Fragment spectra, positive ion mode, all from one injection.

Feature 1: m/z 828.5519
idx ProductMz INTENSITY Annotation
1 146.982 784 C2H5NaO4P+
2 184.074 1000
3 185.074 63
4 441.233 56
5 623.446 59
6 623.502 171
7 624.501 55
8 625.520 50
9 645.486 953
10 646.376 53 C34H58NNaO7P+
11 646.492 462
12 647.499 238
13 648.489 58
14 769.376 65
15 769.484 469 C43H71NaO8P+ loss of C3H9N
16 770.490 203
17 771.491 113 C43H73NaO8P+ loss of C3H7N
18 828.562 416
Assignment: Best ion formula, uncertain: C46H80NNaO8P+. (p = 0.89). Retention time: 6.9 min.

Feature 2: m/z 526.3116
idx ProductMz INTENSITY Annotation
1 104.107 105 C5H14NO+
2 107.086 56 C8H11+
3 155.013 105
4 173.017 307
5 184.071 906
6 185.112 71
7 236.949 56
8 247.084 65
9 267.264 109
10 297.977 58
11 308.292 122 C20H38NO+
12 339.289 72 C21H39O3+
13 341.238 120
14 341.306 1000 C21H41O3+
15 342.279 162 C23H36NO+
16 342.311 231
17 354.289 219
18 355.300 81
Assignment: Tentatively the lipid LPS 18:0 (C24H48NO9P, [M+H]+). (p = 0.54). Retention time: 6.5 min.

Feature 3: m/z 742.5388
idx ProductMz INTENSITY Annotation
1 95.083 64
2 121.099 58 C9H13+
3 135.121 46
4 137.134 54 C10H17+
5 184.073 1000
6 203.181 96 C15H23+
7 239.233 69
8 263.236 62 C18H31O+
9 306.275 54 C20H36NO+
10 313.270 202 C19H37O3+
11 314.275 57
12 330.293 50
13 599.503 365 C39H67O4+
14 600.497 105 C38H66NO4+
15 601.414 55
16 601.517 619 C39H69O4+
17 602.437 51
18 602.515 248 C38H68NO4+
Assignment: Best ion formula, uncertain: C41H77NO8P+. Likely class: Glycerophospholipids. (p = 0.87). Retention time: 6.8 min.

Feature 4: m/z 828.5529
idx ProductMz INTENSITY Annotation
1 109.109 52
2 146.982 649
3 184.014 80
4 184.073 1000
5 441.243 65
6 513.226 79
7 623.454 86
8 623.496 206
9 624.512 76
10 645.485 795
11 646.421 104
12 646.495 506
13 769.483 491 C43H71NaO8P+ loss of C3H9N
14 770.446 124
15 770.488 200
16 771.432 59
17 771.487 70 C43H73NaO8P+ loss of C3H7N
18 828.547 363 C46H80NNaO8P+ (precursor)
Assignment: Best ion formula, uncertain: C46H80NNaO8P+. (p = 0.89). Retention time: 6.5 min.

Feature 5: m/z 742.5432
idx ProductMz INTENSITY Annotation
1 123.116 56 C9H15+
2 125.003 49
3 135.115 58 C10H15+
4 146.983 151 C4H4O4P+
5 184.073 1000
6 185.079 50
7 239.235 57 C16H31O+
8 313.276 218
9 556.497 248
10 557.502 147 C34H70O3P+
11 599.500 137
12 600.496 157
13 601.519 684 C39H69O4+
14 602.523 342 C35H73NO4P+
15 603.528 69
16 680.497 157 C39H71NO6P+ loss of C2H6O2
17 681.514 92
18 739.572 90
Assignment: Best ion formula, uncertain: C41H77NO8P+. (p = 0.76). Retention time: 7.4 min.

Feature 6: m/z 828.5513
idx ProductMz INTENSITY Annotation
1 124.998 69
2 146.982 602
3 184.073 935
4 185.078 60
5 441.261 68
6 623.475 137
7 623.517 154
8 624.489 83
9 624.524 60
10 645.483 1000
11 646.375 62 C34H58NNaO7P+
12 646.443 99
13 646.490 331
14 647.486 88
15 769.473 367 C43H71NaO8P+ loss of C3H9N
16 770.475 192 C42H70NNaO8P+ loss of C4H10
17 771.467 100
18 828.557 241 C46H80NNaO8P+ (precursor)
Assignment: Best ion formula, uncertain: C46H80NNaO8P+. (p = 0.65). Retention time: 6.3 min.

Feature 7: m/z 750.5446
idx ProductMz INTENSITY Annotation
1 119.083 242
2 145.105 105
3 184.073 1000
4 203.179 175 C15H23+
5 279.267 115 C19H35O+
6 292.286 105
7 305.284 167 C21H37O+
8 330.284 108
9 361.270 820 C23H37O3+
10 362.274 258
11 364.251 133
12 385.271 253
13 387.293 208
14 388.290 95
15 390.279 205
16 542.503 95
17 609.523 96 C41H69O3+
18 613.517 103 C40H69O4+
Assignment: Best ion formula, uncertain: C43H77NO7P+. Likely class: Glycerophospholipids. (p = 0.87). Retention time: 6.7 min.

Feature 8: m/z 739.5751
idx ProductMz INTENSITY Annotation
1 95.087 163
2 109.101 133 C8H13+
3 121.101 124 C9H13+
4 146.980 301
5 184.070 912
6 185.075 141
7 239.241 104
8 263.235 135
9 313.268 293
10 556.505 1000
11 557.512 360
12 599.504 491
13 600.483 139
14 601.514 928
15 602.525 444 C35H73NO4P+
16 680.498 513 C37H72NNaO6P+ loss of C3H9N
17 681.499 300 C36H71N2NaO6P+ loss of C4H10
18 739.571 273 C40H81N2NaO6P+ (precursor)
Assignment: Best ion formula, uncertain: C40H81N2NaO6P+. This scan alone may not settle the call. (p = 0.85). Retention time: 7.4 min.

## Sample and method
Source given for the study: animalia
Instrument: maXis
Preparation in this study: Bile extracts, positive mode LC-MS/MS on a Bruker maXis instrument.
Material: bile
Method: positive mode LC-MS/MS, maXis
Study: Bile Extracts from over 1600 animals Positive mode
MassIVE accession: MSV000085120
